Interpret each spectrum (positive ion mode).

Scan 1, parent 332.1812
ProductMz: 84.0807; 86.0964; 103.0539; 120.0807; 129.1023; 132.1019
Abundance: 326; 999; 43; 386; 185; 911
label: C5H10N+; C5H12N+; C8H7+; C8H10N+; C6H13N2O+; C6H14NO2+
What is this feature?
C14H26N3O6+; most likely C14H25N3O6 as [M+H]+. No structure assigned. It comes off at 1.1 min.

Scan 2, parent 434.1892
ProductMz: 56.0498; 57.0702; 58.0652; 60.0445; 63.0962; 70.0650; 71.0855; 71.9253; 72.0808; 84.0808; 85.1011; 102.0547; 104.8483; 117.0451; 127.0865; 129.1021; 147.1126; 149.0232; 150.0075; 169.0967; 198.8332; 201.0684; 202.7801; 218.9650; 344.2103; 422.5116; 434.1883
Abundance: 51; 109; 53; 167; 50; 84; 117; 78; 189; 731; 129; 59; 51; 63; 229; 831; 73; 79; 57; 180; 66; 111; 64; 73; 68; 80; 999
label: C3H6N+; C4H9+; C3H8N+; C2H6NO+; -; C4H8N+; C5H11+; -; C4H10N+; C5H10N+; C6H13+; C4H8NO2+; -; C7H5N2+; C6H11N2O+; C6H13N2O+; C6H15N2O2+; C8H5O3+; -; C8H13N2O2+; -; C8H13N2O2S+; -; -; C15H30N5O2S+ (loss of C2H2O2S); -; precursor
Which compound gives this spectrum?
C17H32N5O4S2+; most likely C17H31N5O4S2 as [M+H]+. No structure assigned. This scan alone may not settle the call. It comes off at 1.3 min.

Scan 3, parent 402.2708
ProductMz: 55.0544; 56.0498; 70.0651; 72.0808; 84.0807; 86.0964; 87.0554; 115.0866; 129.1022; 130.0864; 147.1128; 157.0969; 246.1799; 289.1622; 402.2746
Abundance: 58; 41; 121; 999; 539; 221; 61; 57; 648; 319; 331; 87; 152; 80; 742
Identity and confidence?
Low-mass fragments fit 147.1128 C6H15N2O2+, 130.0864 C6H12NO2+, 129.1022 C6H13N2O+, 115.0866 C5H11N2O+, 87.0554 C3H7N2O+, 86.0964 C5H12N+, 84.0807 C5H10N+, 72.0808 C4H10N+, 70.0651 C4H8N+, 55.0544 C4H7+. Ranked ion formulas (unconfirmed): C18H36N5O5+ (score 0.47, explains 89%). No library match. It comes off at 1.1 min.

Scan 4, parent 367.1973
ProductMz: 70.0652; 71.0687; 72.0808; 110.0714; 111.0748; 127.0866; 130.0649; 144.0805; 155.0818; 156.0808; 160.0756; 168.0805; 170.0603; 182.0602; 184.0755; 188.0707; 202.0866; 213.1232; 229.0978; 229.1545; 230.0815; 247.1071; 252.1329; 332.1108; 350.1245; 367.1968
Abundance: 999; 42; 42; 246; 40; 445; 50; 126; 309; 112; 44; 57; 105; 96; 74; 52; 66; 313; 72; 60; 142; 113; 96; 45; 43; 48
label: C4H8N+; -; C4H10N+; C5H8N3+; -; C6H11N2O+; C9H8N+; C10H10N+; C7H11N2O2+; C11H10N+; C10H10NO+; C12H10N+ (loss of C5H17N3O5); C11H8NO+ (loss of C6H19N3O4); C12H8NO+ (loss of C5H19N3O4); C12H10NO+ (loss of C5H17N3O4); C11H10NO2+ (loss of C6H17N3O3); C12H12NO2+ (loss of C5H15N3O3); C10H17N2O3+ (loss of C7H10N2O2); -; C11H21N2O3+ (loss of C6H6N2O2); -; C13H15N2O3+ (loss of C4H12N2O2); -; -; -; precursor
What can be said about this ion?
Likely NCC(=O)N1CCCC1C(=O)N1CCCC1C(=O)N1CCCC1C(=O)O or a close isomer (C17H26N4O5, [M+H]+). Class: Polypeptides. It comes off at 1.4 min.
Structure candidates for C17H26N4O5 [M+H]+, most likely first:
  NCC(=O)N1CCCC1C(=O)N1CCCC1C(=O)N1CCCC1C(=O)O 72%
  something else 28%

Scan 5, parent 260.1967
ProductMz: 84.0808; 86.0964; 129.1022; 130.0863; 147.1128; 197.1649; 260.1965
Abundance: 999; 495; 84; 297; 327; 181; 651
label: C5H10N+ (loss of C7H16N2O3); C5H12N+ (loss of C7H14N2O3); C6H13N2O+ (loss of C6H13NO2); C6H12NO2+ (loss of C6H14N2O); C6H15N2O2+ (loss of C6H11NO); C11H21N2O+ (loss of CH5NO2); precursor
Identity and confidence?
Tentatively H-Lys-Leu-OH, CC(C)CC(NC(=O)C(N)CCCCN)C(=O)O or a related isomer (C12H25N3O3, [M+H]+). Class: Carboxylic acids and derivatives. It comes off at 1.1 min.
Structure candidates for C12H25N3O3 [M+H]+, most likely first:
  H-Lys-Leu-OH, CC(C)CC(NC(=O)C(N)CCCCN)C(=O)O 56%
  Lysyl-Isoleucine, CCC(C)C(NC(=O)C(N)CCCCN)C(=O)O 4%
  something else 40%

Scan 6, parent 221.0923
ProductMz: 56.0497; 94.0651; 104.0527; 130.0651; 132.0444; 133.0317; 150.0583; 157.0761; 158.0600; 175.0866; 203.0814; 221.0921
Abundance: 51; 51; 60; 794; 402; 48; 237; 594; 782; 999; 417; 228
label: C3H6N+ (loss of C8H7NO3); C6H8N+ (loss of C5H5NO3); -; C9H8N+ (loss of C2H5NO3); C8H6NO+ (loss of C3H7NO2); -; -; C10H9N2+ (loss of CH2O2 + H2O); C10H8NO+ (loss of CH5NO2); C10H11N2O+ (loss of CH2O2); C11H11N2O2+ (loss of H2O); precursor
Identity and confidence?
Tentatively Oxindolylalanine, NC(CC1C(=O)Nc2ccccc21)C(=O)O (C11H12N2O3, [M+H]+). It comes off at 1.1 min.
Structure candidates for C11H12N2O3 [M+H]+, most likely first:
  Oxindolylalanine, NC(CC1C(=O)Nc2ccccc21)C(=O)O 62%
  O=C(O)C1CC2c3ccccc3NOC2N1 4%
  2-(3-amino-2-oxo-3,4-dihydro-1H-quinolin-4-yl)acetic acid, NC1C(=O)Nc2ccccc2C1CC(=O)O 4%
  O=C(O)C1CC2(O)c3ccccc3NC2N1 3%
  something else 27%

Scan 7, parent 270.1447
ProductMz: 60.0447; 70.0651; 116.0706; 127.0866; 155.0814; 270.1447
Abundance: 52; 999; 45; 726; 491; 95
label: C2H6NO+; C4H8N+; C5H10NO2+ (loss of C7H10N2O2); C6H11N2O+ (loss of C6H9NO3); C7H11N2O2+ (loss of C5H9NO2); precursor
Annotation?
Likely Gly-Pro-Pro, NCC(=O)N1CCCC1C(=O)N1CCCC1C(=O)O or a close isomer (C12H19N3O4, [M+H]+). Class: Polypeptides. It comes off at 1.1 min.
Structure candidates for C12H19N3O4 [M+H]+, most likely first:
  Gly-Pro-Pro, NCC(=O)N1CCCC1C(=O)N1CCCC1C(=O)O 81%
  something else 19%

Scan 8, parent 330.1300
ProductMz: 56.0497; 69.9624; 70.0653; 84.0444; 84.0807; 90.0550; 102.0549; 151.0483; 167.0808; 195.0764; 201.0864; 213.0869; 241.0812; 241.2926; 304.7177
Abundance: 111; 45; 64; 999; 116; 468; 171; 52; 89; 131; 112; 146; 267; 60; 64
label: C3H6N+; -; C4H8N+; C4H6NO+; C5H10N+; C3H8NO2+; C4H8NO2+; -; C8H11N2O2+ (loss of C5H9NO5); C9H11N2O3+ (loss of C4H9NO4); C8H13N2O4+ (loss of C5H7NO3); C9H13N2O4+ (loss of C4H7NO3); C10H13N2O5+ (loss of C3H7NO2); -; -
What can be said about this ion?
Tentatively Glu-Glu-Ala, CC(NC(=O)C(CCC(=O)O)NC(=O)C(N)CCC(=O)O)C(=O)O or a related isomer (C13H21N3O8, [M+H-H2O]+). It comes off at 1.3 min.
Structure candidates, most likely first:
  Glu-Glu-Ala, CC(NC(=O)C(CCC(=O)O)NC(=O)C(N)CCC(=O)O)C(=O)O as [M+H-H2O]+ 33%
  CC(NC(=O)C(CCC(=O)O)NC(=O)C1CCC(=O)N1)C(=O)O as [M+H]+ (in silico) 3%
  something else 64%

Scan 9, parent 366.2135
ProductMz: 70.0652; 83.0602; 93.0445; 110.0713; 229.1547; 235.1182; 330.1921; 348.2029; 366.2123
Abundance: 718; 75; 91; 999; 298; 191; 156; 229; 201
label: C4H8N+; C4H7N2+; C5H5N2+; C5H8N3+; C11H21N2O3+ (loss of C6H7N3O); C11H15N4O2+ (loss of C6H13NO2); C17H24N5O2+ (loss of 2 H2O); C17H26N5O3+ (loss of H2O); precursor
Annotation?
C17H28N5O4+; most likely C17H27N5O4 as [M+H]+. No structure assigned. It comes off at 1.4 min.
Structure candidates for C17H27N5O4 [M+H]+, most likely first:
  CC(C)CC(NC(=O)C1CCCN1C(=O)C(N)Cc1cnc[nH]1)C(=O)O 28%
  CCC(C)C(NC(=O)C1CCCN1C(=O)C(N)Cc1cnc[nH]1)C(=O)O 17%
  something else 55%

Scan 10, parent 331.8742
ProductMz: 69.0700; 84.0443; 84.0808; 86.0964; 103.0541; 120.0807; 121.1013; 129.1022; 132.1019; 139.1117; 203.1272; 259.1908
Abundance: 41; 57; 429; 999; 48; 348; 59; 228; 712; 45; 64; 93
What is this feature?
Low-mass fragments fit 129.1022 C6H13N2O+, 121.1013 C9H13+, 120.0807 C8H10N+, 86.0964 C5H12N+, 84.0808 C5H10N+, 84.0443 C4H6NO+. No confident formula. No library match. It comes off at 1.1 min.

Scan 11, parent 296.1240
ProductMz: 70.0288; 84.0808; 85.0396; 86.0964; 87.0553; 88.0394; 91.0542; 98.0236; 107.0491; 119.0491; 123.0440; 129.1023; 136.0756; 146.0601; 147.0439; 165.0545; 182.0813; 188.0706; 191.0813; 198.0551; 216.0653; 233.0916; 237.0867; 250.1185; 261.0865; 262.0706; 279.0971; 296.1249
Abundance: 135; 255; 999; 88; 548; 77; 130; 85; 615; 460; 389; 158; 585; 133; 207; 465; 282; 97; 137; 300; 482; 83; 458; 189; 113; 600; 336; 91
label: C3H4NO+; C5H10N+; C3H5N2O+; C5H12N+; C3H7N2O+; C3H6NO2+; C7H7+; C4H4NO2+ (loss of C9H14N2O3); C7H7O+ (loss of C6H11N3O4); C8H7O+ (loss of C5H11N3O4); C7H7O2+ (loss of C6H11N3O3); C6H13N2O+ (loss of C7H5NO4); C8H10NO+ (loss of C5H8N2O4); C9H8NO+ (loss of C4H10N2O4); C9H7O2+ (loss of C4H11N3O3); C9H9O3+ (loss of C4H9N3O2); C9H12NO3+ (loss of C4H6N2O2); C11H10NO2+ (loss of C2H8N2O3); C10H11N2O2+ (loss of C3H7NO3); C12H8NO2+ (loss of CH10N2O3); C12H10NO3+ (loss of CH8N2O2); C12H13N2O3+ (loss of CH5NO2); C11H13N2O4+ (loss of C2H5NO); C12H16N3O3+ (loss of CH2O2); C13H13N2O4+ (loss of H2O + NH3); -; C13H15N2O5+ (loss of NH3); precursor
Identity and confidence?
Tentatively Asparaginyl-Tyrosine, NC(=O)CC(N)C(=O)NC(Cc1ccc(O)cc1)C(=O)O or a related isomer (C13H17N3O5, [M+H]+). It comes off at 1.1 min.
Structure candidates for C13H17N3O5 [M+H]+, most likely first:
  Asparaginyl-Tyrosine, NC(=O)CC(N)C(=O)NC(Cc1ccc(O)cc1)C(=O)O 61%
  something else 39%

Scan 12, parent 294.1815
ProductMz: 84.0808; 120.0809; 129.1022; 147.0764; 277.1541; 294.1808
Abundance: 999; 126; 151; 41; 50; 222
label: C5H10N+; C8H10N+ (loss of C7H14N2O3); C6H13N2O+ (loss of C9H11NO2); C5H11N2O3+ (loss of C10H13N); C15H21N2O3+ (loss of NH3); precursor
Annotation?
Tentatively Lysylphenylalanine, NCCCCC(N)C(=O)NC(Cc1ccccc1)C(=O)O or a related isomer (C15H23N3O3, [M+H]+). Class: Carboxylic acids and derivatives. It comes off at 1.3 min.
Structure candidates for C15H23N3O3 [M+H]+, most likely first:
  Lysylphenylalanine, NCCCCC(N)C(=O)NC(Cc1ccccc1)C(=O)O 59%
  phenylalanyllysine, NCCCCC(NC(=O)C(N)Cc1ccccc1)C(=O)O 6%
  something else 35%

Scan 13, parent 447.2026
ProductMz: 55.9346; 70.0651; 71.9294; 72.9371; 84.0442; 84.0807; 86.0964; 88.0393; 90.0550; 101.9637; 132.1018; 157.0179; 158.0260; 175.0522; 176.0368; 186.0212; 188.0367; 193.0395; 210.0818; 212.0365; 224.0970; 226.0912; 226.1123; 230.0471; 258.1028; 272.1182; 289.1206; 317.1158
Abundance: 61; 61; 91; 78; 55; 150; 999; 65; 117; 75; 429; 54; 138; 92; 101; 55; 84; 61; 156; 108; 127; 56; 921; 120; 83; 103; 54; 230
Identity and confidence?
Low-mass fragments fit 132.1018 C6H14NO2+, 90.0550 C3H8NO2+, 88.0393 C3H6NO2+, 86.0964 C5H12N+, 84.0807 C5H10N+, 84.0442 C4H6NO+, 70.0651 C4H8N+. No confident formula. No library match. It comes off at 1.1 min.

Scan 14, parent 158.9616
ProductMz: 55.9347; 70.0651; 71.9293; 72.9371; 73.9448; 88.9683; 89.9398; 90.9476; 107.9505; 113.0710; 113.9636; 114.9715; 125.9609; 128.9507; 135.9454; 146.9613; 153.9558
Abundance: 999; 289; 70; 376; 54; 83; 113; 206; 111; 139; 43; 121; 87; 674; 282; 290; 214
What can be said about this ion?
Likely inorganic or metal-containing ion. It comes off at 1.3 min.

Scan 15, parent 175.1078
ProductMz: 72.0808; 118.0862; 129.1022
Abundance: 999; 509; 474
label: C4H10N+ (loss of C3H5NO3); C5H12NO2+ (loss of C2H3NO); C6H13N2O+ (loss of CH2O2)
Which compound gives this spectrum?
Likely Gly-Val, CC(C)C(NC(=O)CN)C(=O)O or a close isomer (C7H14N2O3, [M+H]+). Class: Carboxylic acids and derivatives. It comes off at 1.1 min.
Structure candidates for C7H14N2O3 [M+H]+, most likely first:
  Gly-Val, CC(C)C(NC(=O)CN)C(=O)O 81%
  something else 19%

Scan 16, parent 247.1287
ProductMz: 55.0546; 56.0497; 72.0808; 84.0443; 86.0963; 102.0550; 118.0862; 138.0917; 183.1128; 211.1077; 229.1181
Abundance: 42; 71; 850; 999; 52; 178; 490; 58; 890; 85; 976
label: C4H7+ (loss of C6H12N2O5); C3H6N+ (loss of C7H13NO5); C4H10N+ (loss of C6H9NO5); C4H6NO+ (loss of C6H13NO4); C5H12N+ (loss of C5H7NO5); C4H8NO2+ (loss of C6H11NO3); C5H12NO2+ (loss of C5H7NO3); C8H12NO+ (loss of C2H7NO4); C9H15N2O2+ (loss of CH2O2 + H2O); C10H15N2O3+ (loss of 2 H2O); C10H17N2O4+ (loss of H2O)
Which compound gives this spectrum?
Tentatively H-glu-val-oh, CC(C)C(NC(=O)C(N)CCC(=O)O)C(=O)O or a related isomer (C10H18N2O5, [M+H]+). It comes off at 1.1 min.
Structure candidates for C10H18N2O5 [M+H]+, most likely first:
  H-glu-val-oh, CC(C)C(NC(=O)C(N)CCC(=O)O)C(=O)O 66%
  gamma-glutamylvaline, CC(C)C(NC(=O)CCC(N)C(=O)O)C(=O)O 4%
  something else 30%

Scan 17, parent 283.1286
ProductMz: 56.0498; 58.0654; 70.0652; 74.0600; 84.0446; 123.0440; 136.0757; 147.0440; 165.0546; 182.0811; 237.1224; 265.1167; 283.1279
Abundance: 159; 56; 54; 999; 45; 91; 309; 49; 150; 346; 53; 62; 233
label: C3H6N+; C3H8N+; C4H8N+; C3H8NO+; C4H6NO+ (loss of C9H13NO4); C7H7O2+ (loss of C6H12N2O3); C8H10NO+ (loss of C5H9NO4); C9H7O2+ (loss of C4H12N2O3); C9H9O3+ (loss of C4H10N2O2); C9H12NO3+ (loss of C4H7NO2); C12H17N2O3+ (loss of CH2O2); -; precursor
What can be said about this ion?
Likely Thr-Tyr, CC(O)C(N)C(=O)NC(Cc1ccc(O)cc1)C(=O)O or a close isomer (C13H18N2O5, [M+H]+). Class: Carboxylic acids and derivatives. It comes off at 1.2 min.
Structure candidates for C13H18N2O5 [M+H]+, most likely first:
  Thr-Tyr, CC(O)C(N)C(=O)NC(Cc1ccc(O)cc1)C(=O)O 76%
  something else 24%

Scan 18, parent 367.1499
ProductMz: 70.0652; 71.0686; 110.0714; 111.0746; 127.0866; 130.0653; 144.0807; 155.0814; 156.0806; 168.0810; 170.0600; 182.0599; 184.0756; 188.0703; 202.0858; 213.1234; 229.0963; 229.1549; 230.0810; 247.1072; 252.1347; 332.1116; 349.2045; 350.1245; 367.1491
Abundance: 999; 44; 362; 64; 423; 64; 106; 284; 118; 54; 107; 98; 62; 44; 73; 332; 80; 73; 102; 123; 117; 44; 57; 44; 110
label: C4H8N+; -; -; -; C6H11N2O+; C9H8N+; C10H10N+; C7H11N2O2+; C11H10N+; C12H10N+ (loss of C5H13NO7); C11H8NO+ (loss of C6H15NO6); C12H8NO+ (loss of C5H15NO6); C12H10NO+ (loss of C5H13NO6); C11H10NO2+ (loss of C6H13NO5); C12H12NO2+ (loss of C5H11NO5); C10H17N2O3+ (loss of C7H6O4); C13H13N2O2+ (loss of C4H10O5); -; C13H12NO3+ (loss of C4H11NO4); C13H15N2O3+ (loss of C4H8O4); C14H20O4+•; C17H18NO6+ (loss of H2O + NH3); -; C17H20NO7+ (loss of NH3); precursor
Annotation?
Tentatively 1-beta-D-Glucopyranosyl-L-tryptophan, NC(Cc1cn(C2OC(CO)C(O)C(O)C2O)c2ccccc12)C(=O)O or a related isomer (C17H22N2O7, [M+H]+). This scan alone may not settle the call. It comes off at 1.4 min.
Structure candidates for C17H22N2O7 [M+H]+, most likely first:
  Tryptophan 2-C-mannoside, NC(Cc1c(C2OC(CO)C(O)C(O)C2O)[nH]c2ccccc12)C(=O)O 30%
  1-beta-D-Glucopyranosyl-L-tryptophan, NC(Cc1cn(C2OC(CO)C(O)C(O)C2O)c2ccccc12)C(=O)O 10%
  O=C(O)C1Cc2c([nH]c3ccccc23)C(C(O)C(O)C(O)C(O)CO)N1 6%
  NC(Cc1c[nH]c2ccccc12)C(=O)OC1C(O)OC(CO)C(O)C1O 3%
  something else 51%

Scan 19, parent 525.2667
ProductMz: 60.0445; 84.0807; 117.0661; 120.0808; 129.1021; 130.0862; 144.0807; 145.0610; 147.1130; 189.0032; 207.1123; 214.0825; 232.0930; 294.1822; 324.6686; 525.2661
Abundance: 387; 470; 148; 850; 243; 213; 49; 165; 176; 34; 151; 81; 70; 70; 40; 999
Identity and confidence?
Low-mass fragments fit 147.1130 C6H15N2O2+, 145.0610 C5H9N2O3+, 144.0807 C10H10N+, 130.0862 C6H12NO2+, 129.1021 C6H13N2O+, 120.0808 C8H10N+, 117.0661 C4H9N2O2+, 84.0807 C5H10N+, 60.0445 C2H6NO+. Ranked ion formulas (unconfirmed): C22H41N2O12+ (score 0.20, explains 87%). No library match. It comes off at 1.1 min.

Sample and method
Sample origin: Homo sapiens
Mass spectrometer: Q Exactive
Run details: clinical group: cystic fibrosis; treatment: after Trikafta
Title: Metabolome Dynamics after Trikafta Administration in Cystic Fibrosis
Keywords: Cystic fibrosis, TRIKAFTA
Repository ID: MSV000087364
